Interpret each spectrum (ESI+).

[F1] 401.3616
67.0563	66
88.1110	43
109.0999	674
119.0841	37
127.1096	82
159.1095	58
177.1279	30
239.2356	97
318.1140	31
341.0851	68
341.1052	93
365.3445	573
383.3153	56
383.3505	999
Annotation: Ion formula probably C24H49O4+. This ion alone may not settle the call. Retention 222 s.
Annotated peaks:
- 109.0999 C8H13+
- 239.2356 C16H31O+
- 383.3505 C24H47O3+

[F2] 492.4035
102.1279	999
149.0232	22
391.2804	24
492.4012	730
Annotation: Ion formula probably C30H54NO4+. Retention 243 s.
Annotated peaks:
- 102.1279 C6H16N+
- 492.4012 precursor

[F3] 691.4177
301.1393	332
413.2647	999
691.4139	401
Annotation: Ion formula C40H60NaO8+; adduct and structure open. This scan alone may not settle the call. Retention 213 s.
Annotated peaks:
- 301.1393 C16H22NaO4+
- 413.2647 C24H38NaO4+
- 691.4139 precursor

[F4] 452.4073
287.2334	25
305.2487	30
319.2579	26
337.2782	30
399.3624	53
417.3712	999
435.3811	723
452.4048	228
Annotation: C28H54NO3+; most likely C28H50O3 as [M+NH4]+. No structure assigned. Retention 239 s.
Chance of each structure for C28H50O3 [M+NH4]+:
- 0.40 15-(5-nonylfuran-2-yl)pentadecanoic acid, CCCCCCCCCc1ccc(CCCCCCCCCCCCCCC(=O)O)o1
- 0.60 none of these
Annotated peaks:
- 399.3624 C28H47O+
- 417.3712 C28H49O2+
- 435.3811 C28H51O3+
- 452.4048 precursor

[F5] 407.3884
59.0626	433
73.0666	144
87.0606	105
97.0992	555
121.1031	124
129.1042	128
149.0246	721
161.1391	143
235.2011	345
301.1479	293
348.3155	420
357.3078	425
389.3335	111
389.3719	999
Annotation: Precursor loses C3H9N to 348.3155. By mass alone: 161.1391 C6H17N4O+. Retention 225 s.

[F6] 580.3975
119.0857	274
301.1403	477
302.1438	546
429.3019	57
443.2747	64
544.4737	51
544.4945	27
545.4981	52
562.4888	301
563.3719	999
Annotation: Precursor loses NH3 to 563.3719. By mass alone: 119.0857 C9H11+. Ranked ion formulas (unconfirmed): C29H59NO8P+ (70% of fragment height). Retention 238 s.

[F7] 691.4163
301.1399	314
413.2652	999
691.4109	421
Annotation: Ion formula probably C40H60NaO8+. This scan alone may not settle the call. Retention 228 s.
Annotated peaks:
- 301.1399 C16H22NaO4+
- 691.4109 precursor

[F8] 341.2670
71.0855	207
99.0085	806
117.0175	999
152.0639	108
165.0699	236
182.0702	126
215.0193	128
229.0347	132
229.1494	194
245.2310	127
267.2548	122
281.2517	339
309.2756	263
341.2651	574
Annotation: C20H37O4+; most likely C20H36O4 as [M+H]+. No structure assigned. Likely class: Fatty Acyls. Retention 211 s.
Chance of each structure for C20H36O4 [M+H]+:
- 0.28 Bis(2-ethylhexyl), CCCCC(CC)COC(=O)C=CC(=O)OCC(CC)CCCC
- 0.05 2-Butenedioic acid (2Z)-, dioctyl ester, CCCCCCCCOC(=O)C=CC(=O)OCCCCCCCC
- 0.67 none of these
Annotated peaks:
- 71.0855 C5H11+
- 99.0085 C4H3O3+
- 117.0175 C4H5O4+
- 341.2651 precursor

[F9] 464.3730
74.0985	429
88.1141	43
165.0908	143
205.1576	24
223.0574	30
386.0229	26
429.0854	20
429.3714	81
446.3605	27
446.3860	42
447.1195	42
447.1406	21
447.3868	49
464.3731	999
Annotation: Ion formula probably C28H50NO4+. Retention 209 s.

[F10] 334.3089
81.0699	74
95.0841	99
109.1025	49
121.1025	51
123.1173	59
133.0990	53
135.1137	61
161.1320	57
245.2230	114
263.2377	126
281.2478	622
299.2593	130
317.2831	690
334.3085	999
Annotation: Ion formula C22H40NO+; adduct and structure open. Retention 201 s.

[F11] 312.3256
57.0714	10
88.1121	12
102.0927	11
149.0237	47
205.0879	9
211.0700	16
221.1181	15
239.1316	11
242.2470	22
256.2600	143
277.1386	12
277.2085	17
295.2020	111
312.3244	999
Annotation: Ion formula probably C20H42NO+. This scan alone may not settle the call. Retention 226 s.

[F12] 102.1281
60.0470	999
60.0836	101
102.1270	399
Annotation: Ion formula probably C6H16N+. Much of the strong signal is not assigned to this ion. Retention 200 s.

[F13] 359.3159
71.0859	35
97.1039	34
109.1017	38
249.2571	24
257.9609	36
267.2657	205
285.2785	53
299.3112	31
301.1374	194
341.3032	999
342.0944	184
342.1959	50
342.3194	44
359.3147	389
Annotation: Tentatively the lipid MG 18:0 (C21H42O4, [M+H]+). This scan alone may not settle the call. Retention 224 s.
Annotated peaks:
- 267.2657 C18H35O+
- 285.2785 C18H37O2+
- 341.3032 C21H41O3+
- 359.3147 precursor

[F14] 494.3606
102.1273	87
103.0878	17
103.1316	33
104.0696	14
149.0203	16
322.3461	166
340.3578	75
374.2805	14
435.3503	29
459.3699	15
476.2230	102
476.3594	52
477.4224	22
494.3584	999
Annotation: Tentatively the lipid LPE O-20:1 (C25H52NO6P, [M+H]+). This scan alone may not settle the call. Retention 236 s.
Annotated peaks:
- 102.1273 C6H16N+
- 104.0696 C4H10NO2+
- 322.3461 C22H44N+
- 340.3578 C22H46NO+
- 374.2805 C20H41NO3P+
- 494.3584 precursor

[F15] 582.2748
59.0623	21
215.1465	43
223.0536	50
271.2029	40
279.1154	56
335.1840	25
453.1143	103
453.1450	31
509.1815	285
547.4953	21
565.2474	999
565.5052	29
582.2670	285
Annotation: Ion formula probably C29H46NO7P2+. Retention 209 s.
Annotated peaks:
- 509.1815 C25H35O7P2+
- 565.2474 C29H43O7P2+
- 582.2670 precursor

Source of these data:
Sample origin: Homo sapiens
Study design: Serum from people with fatty liver disease (NAFLD/NASH) was collected at baseline and after 1 and 12 months of subcutaneous leptin treatment. The study asks how the serum metabolome changes during leptin administration.
Sample: treatment: subcutaneous leptin; material: serum; method: positive mode QTOF; clinical group: fatty liver disease (NAFLD); time: 12 months
Project: Metabolomics Workbench ST000677 - GNPS - Nonalcoholic steatohepatitis (NASH) changes with S.Q. Leptin administrations
